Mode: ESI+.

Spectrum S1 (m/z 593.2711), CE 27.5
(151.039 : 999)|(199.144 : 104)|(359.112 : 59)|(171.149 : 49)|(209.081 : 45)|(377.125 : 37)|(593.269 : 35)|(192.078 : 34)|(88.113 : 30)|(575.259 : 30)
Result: Formula candidates: C29H41N2O11+ (100% of fragment height). Under C29H41N2O11+: peaks explained: 359.112 C19H19O7+, 209.081 C11H13O4+, 199.144 C10H19N2O2+, 171.149 C9H19N2O+, 151.039 C8H7O3+.

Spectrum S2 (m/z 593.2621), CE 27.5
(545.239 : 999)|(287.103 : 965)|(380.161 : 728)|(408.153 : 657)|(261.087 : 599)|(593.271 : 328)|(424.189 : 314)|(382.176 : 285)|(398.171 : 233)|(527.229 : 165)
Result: Unknown.

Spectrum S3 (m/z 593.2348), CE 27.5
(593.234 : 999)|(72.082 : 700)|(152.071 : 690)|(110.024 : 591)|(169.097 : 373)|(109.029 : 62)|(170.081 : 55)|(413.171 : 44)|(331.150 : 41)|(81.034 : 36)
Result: By mass alone: 169.097 C8H13N2O2+, 152.071 C8H10NO2+, 110.024 C5H4NO2+, 109.029 C6H5O2+, 81.034 C5H5O+.

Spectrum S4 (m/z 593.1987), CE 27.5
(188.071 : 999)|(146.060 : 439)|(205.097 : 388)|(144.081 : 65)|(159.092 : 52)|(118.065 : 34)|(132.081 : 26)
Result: Formula candidates: C27H33N2O13+ (100% of fragment height). By mass alone: 159.092 C10H11N2+, 144.081 C10H10N+.

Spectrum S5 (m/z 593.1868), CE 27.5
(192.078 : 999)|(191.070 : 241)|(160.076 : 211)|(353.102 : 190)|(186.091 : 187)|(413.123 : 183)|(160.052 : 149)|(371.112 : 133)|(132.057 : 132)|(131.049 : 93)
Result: Likely formula C28H32O14 ([M+H]+, ion C28H33O14+).
Peak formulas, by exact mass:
413.123 C22H21O8+
371.112 C20H19O7+
353.102 C20H17O6+
192.078 C11H12O3+•
191.070 C11H11O3+
160.052 C10H8O2+•
132.057 C9H8O+•
131.049 C9H7O+

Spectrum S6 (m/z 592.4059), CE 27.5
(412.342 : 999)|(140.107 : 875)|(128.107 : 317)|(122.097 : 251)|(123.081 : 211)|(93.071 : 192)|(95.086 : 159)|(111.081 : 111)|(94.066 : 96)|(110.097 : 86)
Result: Probably HexCer 24:1;O4, C30H57NO10, as [M+H]+.
Peak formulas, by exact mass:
412.342 C24H46NO4+
140.107 C8H14NO+
128.107 C7H14NO+
123.081 C8H11O+
122.097 C8H12N+
111.081 C7H11O+
110.097 C7H12N+
95.086 C7H11+
94.066 C6H8N+
93.071 C7H9+

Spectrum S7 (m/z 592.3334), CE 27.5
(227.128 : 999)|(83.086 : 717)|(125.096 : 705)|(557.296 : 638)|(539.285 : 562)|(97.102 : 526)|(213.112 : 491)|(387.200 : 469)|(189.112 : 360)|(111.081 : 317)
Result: Ion formula probably C28H50NO12+.
Peak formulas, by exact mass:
557.296 C28H45O11+ (H2O + NH3 lost)
539.285 C28H43O10+ (2 H2O + NH3 lost)
227.128 C12H19O4+
213.112 C11H17O4+
189.112 C9H17O4+
125.096 C8H13O+
111.081 C7H11O+
97.102 C7H13+
83.086 C6H11+

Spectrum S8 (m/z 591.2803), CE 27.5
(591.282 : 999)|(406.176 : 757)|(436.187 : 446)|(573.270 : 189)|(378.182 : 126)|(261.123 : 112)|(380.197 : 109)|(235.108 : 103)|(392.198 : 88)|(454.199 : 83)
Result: Formula candidates: C32H39N4O7+ (98% of fragment height). Losses from the precursor: H2O to 573.270.

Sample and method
Organism listed for the study: Selaginella moellendorffii
MS platform: Q Exactive
Project: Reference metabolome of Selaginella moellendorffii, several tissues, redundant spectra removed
